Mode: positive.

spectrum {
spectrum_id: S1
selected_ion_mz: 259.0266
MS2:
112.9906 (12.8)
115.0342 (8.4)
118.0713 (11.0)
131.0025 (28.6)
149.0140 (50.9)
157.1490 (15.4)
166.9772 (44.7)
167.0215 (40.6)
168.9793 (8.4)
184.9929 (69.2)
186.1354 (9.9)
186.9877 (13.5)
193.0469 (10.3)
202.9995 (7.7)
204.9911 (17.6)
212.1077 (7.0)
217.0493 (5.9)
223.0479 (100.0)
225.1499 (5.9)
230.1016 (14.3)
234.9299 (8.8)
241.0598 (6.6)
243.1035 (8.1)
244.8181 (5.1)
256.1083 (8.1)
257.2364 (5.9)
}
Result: Reads as metal adduct ion. Estimated probability 0.63. It comes off at 6.0 min.

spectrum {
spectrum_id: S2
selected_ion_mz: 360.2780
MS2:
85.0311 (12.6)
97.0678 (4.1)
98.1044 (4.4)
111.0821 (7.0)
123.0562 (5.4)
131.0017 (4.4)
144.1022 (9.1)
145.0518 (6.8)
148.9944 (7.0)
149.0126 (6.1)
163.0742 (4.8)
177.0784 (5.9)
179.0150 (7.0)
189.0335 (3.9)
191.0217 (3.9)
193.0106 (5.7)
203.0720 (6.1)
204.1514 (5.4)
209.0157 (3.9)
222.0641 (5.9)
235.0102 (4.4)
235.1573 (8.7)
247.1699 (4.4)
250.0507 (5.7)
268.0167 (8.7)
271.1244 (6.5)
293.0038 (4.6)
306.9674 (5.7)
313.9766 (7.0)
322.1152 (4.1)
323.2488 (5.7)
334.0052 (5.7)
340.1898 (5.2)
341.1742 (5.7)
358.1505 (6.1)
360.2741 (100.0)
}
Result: Ion formula probably C19H38NO5+. A better scan would help confirm this. It comes off at 6.2 min.

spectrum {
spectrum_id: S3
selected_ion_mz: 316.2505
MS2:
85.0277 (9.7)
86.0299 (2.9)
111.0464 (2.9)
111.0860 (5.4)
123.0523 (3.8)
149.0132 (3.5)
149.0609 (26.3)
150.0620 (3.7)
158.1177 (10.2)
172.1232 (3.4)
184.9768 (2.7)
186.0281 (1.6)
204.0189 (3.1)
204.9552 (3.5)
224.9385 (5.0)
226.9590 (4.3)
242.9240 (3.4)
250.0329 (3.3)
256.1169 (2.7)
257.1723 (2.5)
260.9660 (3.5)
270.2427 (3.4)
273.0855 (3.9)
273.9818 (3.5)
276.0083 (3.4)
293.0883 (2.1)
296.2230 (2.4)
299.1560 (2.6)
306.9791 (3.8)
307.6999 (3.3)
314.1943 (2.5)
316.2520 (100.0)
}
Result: Ranked ion formulas (unconfirmed): C17H34NO4+ (34% of fragment height). It comes off at 6.2 min.

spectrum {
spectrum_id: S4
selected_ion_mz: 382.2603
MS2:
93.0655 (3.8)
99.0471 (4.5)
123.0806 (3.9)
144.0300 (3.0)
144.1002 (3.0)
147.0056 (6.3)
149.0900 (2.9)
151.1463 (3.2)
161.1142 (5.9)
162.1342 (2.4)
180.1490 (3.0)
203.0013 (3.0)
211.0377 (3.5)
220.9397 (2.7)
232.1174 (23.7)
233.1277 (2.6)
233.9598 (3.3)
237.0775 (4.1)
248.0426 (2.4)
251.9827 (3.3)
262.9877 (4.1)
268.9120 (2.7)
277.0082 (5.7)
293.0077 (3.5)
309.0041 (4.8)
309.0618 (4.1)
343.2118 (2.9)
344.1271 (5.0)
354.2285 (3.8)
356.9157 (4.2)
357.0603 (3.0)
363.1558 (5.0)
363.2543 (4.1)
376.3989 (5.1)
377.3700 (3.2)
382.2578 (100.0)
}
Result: Ion formula probably C21H36NO5+. A better scan would help confirm this. It comes off at 6.2 min.

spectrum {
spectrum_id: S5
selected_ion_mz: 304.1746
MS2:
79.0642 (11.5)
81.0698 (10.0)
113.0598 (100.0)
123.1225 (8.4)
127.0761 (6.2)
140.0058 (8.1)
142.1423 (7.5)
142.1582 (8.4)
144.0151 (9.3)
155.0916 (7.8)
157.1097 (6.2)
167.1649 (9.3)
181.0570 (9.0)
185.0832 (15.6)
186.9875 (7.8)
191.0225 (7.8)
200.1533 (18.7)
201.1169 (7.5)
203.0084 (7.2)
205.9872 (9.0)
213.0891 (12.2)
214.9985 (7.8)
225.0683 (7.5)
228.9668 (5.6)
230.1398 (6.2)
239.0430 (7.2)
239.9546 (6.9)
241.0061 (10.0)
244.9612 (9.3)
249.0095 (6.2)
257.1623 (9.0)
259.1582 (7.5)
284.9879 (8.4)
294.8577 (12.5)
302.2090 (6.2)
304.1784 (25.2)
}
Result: Tentatively C=C(C)C(=O)OCCOCCOCCOC(=O)C(=C)C (C14H22O6, [M+NH4]+). A better scan would help confirm this. Estimated probability 0.57. It comes off at 6.4 min.
Possible structures for C14H22O6 [M+NH4]+ (probability): C=C(C)C(=O)OCCOCCOCCOC(=O)C(=C)C: 0.57 | not listed: 0.43
Peak formulas, by exact mass: 81.0698 C6H9+ | 113.0598 C6H9O2+ | 127.0761 C7H11O2+ | 230.1398 C11H20NO4+ loss of C3H6O2 | 304.1784 C14H26NO6+ precursor

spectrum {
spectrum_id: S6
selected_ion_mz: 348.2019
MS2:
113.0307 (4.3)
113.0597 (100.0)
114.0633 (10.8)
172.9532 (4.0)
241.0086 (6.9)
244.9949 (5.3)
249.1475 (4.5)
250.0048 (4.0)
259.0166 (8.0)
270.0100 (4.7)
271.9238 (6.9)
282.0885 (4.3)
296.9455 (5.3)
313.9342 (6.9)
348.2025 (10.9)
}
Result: Ion formula probably C16H30NO7+. Estimated probability 0.58. It comes off at 6.4 min.
Possible structures for C16H26O7 [M+NH4]+ (probability): Tetraethylene glycol dimethacrylate, C=C(C)C(=O)OCCOCCOCCOCCOC(=O)C(=C)C: 0.38 | not listed: 0.62
Peak formulas, by exact mass: 113.0597 C6H9O2+ | 249.1475 C15H21O3+ loss of CH9NO4 | 348.2025 C16H30NO7+ precursor

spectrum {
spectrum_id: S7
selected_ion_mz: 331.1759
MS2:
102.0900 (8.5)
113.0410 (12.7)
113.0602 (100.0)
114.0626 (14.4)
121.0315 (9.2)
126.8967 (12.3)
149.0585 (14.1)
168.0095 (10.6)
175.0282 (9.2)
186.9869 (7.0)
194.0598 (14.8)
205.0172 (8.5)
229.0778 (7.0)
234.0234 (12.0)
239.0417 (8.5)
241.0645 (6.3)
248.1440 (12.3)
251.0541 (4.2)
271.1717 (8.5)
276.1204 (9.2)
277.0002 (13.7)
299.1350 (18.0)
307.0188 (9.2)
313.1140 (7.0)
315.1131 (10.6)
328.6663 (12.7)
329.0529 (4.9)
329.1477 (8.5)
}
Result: Ion formula probably C16H27O7+. Much of the strong signal is not assigned to this ion. It comes off at 6.5 min.

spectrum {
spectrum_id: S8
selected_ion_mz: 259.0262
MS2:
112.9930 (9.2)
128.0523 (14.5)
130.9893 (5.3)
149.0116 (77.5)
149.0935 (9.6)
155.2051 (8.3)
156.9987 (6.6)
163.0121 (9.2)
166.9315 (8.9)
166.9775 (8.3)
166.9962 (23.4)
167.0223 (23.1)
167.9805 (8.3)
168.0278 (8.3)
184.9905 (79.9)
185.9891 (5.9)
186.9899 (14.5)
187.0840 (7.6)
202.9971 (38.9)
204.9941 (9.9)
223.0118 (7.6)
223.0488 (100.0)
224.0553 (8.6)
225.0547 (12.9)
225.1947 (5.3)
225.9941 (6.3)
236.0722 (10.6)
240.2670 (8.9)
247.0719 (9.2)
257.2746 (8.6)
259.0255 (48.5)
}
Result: Likely iron adduct ion: FeC9H15O5+. A better scan would help confirm this. Estimated probability 0.78. It comes off at 6.5 min.

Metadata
Organism: Mus musculus
MS platform: Bruker impact HD (Q-TOF)
Preparation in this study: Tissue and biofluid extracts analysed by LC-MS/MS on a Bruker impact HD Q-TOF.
Run details: material: fetal liver; treatment: saline (vehicle control); time: embryonic day 17.5
Study: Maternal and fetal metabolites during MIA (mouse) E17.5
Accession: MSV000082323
